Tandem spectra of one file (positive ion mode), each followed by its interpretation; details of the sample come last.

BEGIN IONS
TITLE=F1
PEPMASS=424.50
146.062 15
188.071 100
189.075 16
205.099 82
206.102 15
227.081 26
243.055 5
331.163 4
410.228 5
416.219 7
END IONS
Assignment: Likely siloxane background ion. A better scan would help confirm this. (p = 0.93). RT 6.3 min.

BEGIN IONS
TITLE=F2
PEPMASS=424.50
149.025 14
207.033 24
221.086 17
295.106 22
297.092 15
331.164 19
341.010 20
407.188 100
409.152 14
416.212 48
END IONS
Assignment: Likely siloxane background ion. A better scan would help confirm this. (p = 0.93). RT 6.2 min.

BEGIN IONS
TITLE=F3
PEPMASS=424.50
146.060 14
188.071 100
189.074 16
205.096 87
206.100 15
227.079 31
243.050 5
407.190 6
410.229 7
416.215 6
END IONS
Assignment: Likely siloxane background ion. A better scan would help confirm this. (p = 0.93). RT 6.3 min.

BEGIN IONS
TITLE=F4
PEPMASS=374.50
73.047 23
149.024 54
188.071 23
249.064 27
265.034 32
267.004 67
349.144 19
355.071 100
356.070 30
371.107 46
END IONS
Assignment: Likely siloxane background ion. A better scan would help confirm this. (p = 0.93). RT 6.2 min.

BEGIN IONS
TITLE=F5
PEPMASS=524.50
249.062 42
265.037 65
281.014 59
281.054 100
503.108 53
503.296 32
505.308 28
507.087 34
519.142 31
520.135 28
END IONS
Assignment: Likely siloxane background ion. A better scan would help confirm this. (p = 0.93). RT 6.3 min.

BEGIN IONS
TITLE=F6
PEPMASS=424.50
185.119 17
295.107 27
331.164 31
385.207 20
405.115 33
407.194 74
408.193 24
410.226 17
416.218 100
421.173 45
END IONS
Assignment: Likely siloxane background ion. A better scan would help confirm this. (p = 0.93). RT 6.2 min.

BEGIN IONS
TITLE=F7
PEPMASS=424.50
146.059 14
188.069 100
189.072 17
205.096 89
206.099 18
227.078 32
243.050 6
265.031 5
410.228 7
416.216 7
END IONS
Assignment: Likely siloxane background ion. A better scan would help confirm this. (p = 0.93). RT 6.3 min.

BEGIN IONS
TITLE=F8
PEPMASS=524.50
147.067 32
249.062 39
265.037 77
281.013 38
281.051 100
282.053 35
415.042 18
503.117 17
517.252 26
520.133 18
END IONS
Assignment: Likely siloxane background ion. A better scan would help confirm this. (p = 0.93). RT 6.3 min.

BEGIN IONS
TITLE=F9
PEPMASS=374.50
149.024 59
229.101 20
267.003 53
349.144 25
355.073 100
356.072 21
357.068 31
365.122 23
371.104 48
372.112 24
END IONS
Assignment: Likely siloxane background ion. A better scan would help confirm this. (p = 0.93). RT 6.2 min.

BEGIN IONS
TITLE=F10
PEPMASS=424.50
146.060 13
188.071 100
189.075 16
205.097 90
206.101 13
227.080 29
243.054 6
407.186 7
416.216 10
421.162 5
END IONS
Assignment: Likely siloxane background ion. A better scan would help confirm this. (p = 0.93). RT 6.3 min.

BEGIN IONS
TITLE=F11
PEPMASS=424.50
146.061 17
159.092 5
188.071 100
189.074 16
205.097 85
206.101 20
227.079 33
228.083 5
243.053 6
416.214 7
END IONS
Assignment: Likely siloxane background ion. A better scan would help confirm this. (p = 0.93). RT 6.3 min.

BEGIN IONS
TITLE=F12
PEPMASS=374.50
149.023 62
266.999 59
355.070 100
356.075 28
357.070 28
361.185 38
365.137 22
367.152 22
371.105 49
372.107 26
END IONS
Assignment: Likely siloxane background ion. A better scan would help confirm this. (p = 0.93). RT 6.2 min.

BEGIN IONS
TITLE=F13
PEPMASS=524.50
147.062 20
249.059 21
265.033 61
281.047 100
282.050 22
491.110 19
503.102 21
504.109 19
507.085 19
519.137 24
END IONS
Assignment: Likely siloxane background ion. A better scan would help confirm this. (p = 0.93). RT 6.3 min.

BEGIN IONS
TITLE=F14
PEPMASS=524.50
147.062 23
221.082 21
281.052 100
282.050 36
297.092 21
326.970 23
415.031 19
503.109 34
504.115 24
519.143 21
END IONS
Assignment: Likely siloxane background ion. (p = 0.95). RT 6.2 min.

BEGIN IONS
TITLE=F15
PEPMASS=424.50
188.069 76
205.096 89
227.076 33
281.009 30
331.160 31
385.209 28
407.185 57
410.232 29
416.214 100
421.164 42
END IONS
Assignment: Likely siloxane background ion. A better scan would help confirm this. (p = 0.93). RT 6.2 min.

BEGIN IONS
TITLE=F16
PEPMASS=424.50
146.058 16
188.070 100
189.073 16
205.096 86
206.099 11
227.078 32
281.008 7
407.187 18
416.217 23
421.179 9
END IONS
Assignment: Likely siloxane background ion. A better scan would help confirm this. (p = 0.93). RT 6.2 min.

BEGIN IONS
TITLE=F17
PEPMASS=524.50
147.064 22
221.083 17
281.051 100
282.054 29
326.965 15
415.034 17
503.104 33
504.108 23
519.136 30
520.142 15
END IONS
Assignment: Likely siloxane background ion. (p = 0.95). RT 6.2 min.

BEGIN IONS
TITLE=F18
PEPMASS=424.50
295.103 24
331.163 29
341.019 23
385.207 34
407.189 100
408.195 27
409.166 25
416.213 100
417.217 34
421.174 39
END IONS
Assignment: Likely siloxane background ion. A better scan would help confirm this. (p = 0.93). RT 6.2 min.

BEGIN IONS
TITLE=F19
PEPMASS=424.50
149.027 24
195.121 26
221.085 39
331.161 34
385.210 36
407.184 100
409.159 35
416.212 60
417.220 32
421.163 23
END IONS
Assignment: Likely siloxane background ion. A better scan would help confirm this. (p = 0.93). RT 6.2 min.

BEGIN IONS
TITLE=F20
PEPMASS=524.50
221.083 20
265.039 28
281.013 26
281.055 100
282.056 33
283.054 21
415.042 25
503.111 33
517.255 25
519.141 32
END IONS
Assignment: Likely siloxane background ion. A better scan would help confirm this. (p = 0.93). RT 6.2 min.

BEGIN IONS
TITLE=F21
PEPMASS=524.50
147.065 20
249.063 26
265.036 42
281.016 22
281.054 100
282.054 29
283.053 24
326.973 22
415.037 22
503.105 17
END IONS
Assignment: Likely siloxane background ion. A better scan would help confirm this. (p = 0.93). RT 6.3 min.

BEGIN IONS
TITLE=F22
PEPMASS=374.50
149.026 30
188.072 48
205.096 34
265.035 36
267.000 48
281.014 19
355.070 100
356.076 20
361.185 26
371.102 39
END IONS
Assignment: Likely siloxane background ion. A better scan would help confirm this. (p = 0.93). RT 6.3 min.

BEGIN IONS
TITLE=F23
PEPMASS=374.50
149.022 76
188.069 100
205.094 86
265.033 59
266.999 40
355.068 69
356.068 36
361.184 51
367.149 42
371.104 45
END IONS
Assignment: Likely siloxane background ion. A better scan would help confirm this. (p = 0.93). RT 6.3 min.

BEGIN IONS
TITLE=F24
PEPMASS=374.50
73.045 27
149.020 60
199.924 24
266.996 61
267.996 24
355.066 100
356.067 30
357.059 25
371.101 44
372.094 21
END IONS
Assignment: Likely siloxane background ion. A better scan would help confirm this. (p = 0.93). RT 6.2 min.

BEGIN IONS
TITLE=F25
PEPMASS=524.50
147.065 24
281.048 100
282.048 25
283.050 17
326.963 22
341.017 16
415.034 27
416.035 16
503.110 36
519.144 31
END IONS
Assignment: Likely siloxane background ion. (p = 0.95). RT 6.2 min.

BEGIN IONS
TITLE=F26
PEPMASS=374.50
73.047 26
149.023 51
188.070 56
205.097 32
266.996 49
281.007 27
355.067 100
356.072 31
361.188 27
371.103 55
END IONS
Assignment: Likely siloxane background ion. A better scan would help confirm this. (p = 0.93). RT 6.3 min.

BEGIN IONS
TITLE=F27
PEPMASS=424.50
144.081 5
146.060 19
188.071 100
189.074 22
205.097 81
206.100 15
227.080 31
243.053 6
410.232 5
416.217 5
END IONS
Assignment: Likely siloxane background ion. A better scan would help confirm this. (p = 0.93). RT 6.3 min.

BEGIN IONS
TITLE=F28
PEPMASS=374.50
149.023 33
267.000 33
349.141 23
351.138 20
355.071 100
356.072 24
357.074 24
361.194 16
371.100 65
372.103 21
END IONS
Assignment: Likely siloxane background ion. A better scan would help confirm this. (p = 0.93). RT 6.2 min.

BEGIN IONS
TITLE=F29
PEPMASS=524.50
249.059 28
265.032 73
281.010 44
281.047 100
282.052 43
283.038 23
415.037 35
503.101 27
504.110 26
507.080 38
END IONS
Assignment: Likely siloxane background ion. A better scan would help confirm this. (p = 0.93). RT 6.3 min.

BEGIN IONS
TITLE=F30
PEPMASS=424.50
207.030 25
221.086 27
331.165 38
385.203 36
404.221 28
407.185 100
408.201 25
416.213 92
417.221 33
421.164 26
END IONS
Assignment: Likely siloxane background ion. A better scan would help confirm this. (p = 0.93). RT 6.2 min.

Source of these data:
Organism: Homo sapiens
Instrument: TripleTOF 5600+
Clinical group: NASH with hepatocellular carcinoma
Material: serum
Method: SWATH positive mode
Dataset: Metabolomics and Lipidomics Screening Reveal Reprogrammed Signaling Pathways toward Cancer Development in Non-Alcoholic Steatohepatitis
Keywords: NASH, HCC, Cancer, Metabolomics
MassIVE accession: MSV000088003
